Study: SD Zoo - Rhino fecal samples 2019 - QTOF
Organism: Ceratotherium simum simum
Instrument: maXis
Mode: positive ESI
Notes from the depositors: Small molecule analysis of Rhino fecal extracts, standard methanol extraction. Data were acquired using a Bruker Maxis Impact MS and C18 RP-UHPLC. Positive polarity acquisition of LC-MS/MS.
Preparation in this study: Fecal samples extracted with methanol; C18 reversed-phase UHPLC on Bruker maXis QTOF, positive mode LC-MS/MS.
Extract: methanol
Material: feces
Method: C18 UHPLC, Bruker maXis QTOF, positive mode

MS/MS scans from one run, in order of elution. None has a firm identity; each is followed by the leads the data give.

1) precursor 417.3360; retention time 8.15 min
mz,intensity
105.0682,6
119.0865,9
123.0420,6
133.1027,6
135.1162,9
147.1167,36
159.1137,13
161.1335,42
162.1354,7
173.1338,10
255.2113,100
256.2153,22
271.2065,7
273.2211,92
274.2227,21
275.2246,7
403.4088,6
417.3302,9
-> [M+H]+ of C27H44O3; best candidate, uncertain: Tigogenin, CC1CCC2(OC1)OC1CC3C4CCC5CC(O)CCC5(C)C4CCC3(C)C1C2C. Likely class: Prenol lipids. Estimated probability 0.56.
Structure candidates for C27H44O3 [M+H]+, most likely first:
  Tigogenin, CC1CCC2(OC1)OC1CC3C4CCC5CC(O)CCC5(C)C4CCC3(C)C1C2C: 56%
  CC1CCC2(OC1)OC1CC3C4CCC5CCC(O)CC5(C)C4CCC3(C)C1C2C: 9%
  CC1=C(CCC(C)CO)OC2CC3C4CCC5CC(O)CCC5(C)C4CCC3(C)C12: 3%
  none of these: 32%
Peak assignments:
  m/z 119.0865 C9H11+
  m/z 135.1162 C10H15+
  m/z 147.1167 C11H15+
  m/z 161.1335 C12H17+
  m/z 255.2113 C19H27+
  m/z 271.2065 C19H27O+
  m/z 273.2211 C19H29O+

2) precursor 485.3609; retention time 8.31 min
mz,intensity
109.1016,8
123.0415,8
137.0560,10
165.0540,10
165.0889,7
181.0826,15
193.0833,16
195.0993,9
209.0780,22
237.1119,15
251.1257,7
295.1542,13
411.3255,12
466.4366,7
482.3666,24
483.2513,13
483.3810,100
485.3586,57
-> Low-mass fragments fit 109.1016 C8H13+. Formula: undetermined. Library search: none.

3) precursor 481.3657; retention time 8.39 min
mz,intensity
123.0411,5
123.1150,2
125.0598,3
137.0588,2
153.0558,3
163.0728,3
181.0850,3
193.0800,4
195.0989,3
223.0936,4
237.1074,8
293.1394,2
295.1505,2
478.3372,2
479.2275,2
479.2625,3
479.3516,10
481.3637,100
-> Low-mass fragments fit 125.0598 C7H9O2+. Formula: undetermined. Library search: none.

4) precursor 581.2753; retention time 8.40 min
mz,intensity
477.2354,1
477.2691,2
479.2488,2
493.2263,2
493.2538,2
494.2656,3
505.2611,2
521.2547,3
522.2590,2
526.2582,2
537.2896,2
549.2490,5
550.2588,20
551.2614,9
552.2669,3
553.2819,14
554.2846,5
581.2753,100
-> Mass differences fit CO to 553.2819, CH4O to 549.2490, C2H4O2 to 521.2547. Formula: undetermined. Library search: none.

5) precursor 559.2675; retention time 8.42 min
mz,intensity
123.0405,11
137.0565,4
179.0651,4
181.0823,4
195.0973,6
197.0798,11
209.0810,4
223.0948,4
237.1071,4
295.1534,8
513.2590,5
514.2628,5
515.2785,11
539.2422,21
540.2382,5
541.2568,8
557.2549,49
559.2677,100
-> Ion formula probably C33H36N4NaO3+. A better scan would help confirm this.

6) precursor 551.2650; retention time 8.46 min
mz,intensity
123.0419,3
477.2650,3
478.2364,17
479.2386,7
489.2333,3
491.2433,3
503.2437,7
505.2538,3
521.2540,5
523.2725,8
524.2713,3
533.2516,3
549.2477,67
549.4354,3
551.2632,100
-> Mass differences fit CO to 523.2725. Formula candidates: C27H44NaO8S+ 0.23. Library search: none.

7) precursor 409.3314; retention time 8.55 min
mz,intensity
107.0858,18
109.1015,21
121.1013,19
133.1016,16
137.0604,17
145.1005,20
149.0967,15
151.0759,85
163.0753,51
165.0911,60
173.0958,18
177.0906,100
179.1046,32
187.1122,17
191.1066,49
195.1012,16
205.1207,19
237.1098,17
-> Formula candidates: C25H45O4+ 0.80. If right, neutral C25H44O4, [M+H]+. Under C25H45O4+: assigned ions: 195.1012 C11H15O3+, 191.1066 C12H15O2+, 187.1122 C13H15O+, 177.0906 C11H13O2+, 173.0958 C12H13O+, 165.0911 C10H13O2+, 163.0753 C10H11O2+, 151.0759 C9H11O2+, 149.0967 C10H13O+, 145.1005 C11H13+, 137.0604 C8H9O2+, 133.1016 C10H13+, 121.1013 C9H13+, 109.1015 C8H13+, 107.0858 C8H11+. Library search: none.

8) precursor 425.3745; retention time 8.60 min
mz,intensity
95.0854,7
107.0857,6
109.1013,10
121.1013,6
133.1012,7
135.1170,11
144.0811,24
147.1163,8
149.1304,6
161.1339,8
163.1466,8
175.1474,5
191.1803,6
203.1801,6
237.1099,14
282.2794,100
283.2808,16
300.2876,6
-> Low-mass fragments fit 147.1163 C11H15+, 144.0811 C10H10N+, 135.1170 C10H15+, 133.1012 C10H13+, 121.1013 C9H13+, 109.1013 C8H13+, 107.0857 C8H11+, 95.0854 C7H11+. Formula candidates: C25H49N2O3+ 0.30. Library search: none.
